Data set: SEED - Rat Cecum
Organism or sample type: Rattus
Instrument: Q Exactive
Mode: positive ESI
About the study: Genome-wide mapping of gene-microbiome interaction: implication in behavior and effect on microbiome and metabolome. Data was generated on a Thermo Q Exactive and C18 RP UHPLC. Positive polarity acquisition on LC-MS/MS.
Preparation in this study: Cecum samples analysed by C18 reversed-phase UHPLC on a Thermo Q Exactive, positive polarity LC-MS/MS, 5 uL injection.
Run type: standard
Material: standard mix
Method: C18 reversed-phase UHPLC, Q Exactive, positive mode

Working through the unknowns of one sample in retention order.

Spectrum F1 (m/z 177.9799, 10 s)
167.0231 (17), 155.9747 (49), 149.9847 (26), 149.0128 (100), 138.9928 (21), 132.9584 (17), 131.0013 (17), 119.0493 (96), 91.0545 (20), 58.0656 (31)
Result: Losses from the precursor: CO to 149.9847, CH3NO to 132.9584.

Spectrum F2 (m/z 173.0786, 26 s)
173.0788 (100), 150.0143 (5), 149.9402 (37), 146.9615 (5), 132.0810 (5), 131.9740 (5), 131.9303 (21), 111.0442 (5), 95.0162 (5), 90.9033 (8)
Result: No confident match or formula.

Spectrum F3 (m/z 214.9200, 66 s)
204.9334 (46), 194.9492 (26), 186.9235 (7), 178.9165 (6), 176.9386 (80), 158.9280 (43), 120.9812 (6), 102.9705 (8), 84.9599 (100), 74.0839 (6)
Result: Likely inorganic or metal-containing ion.
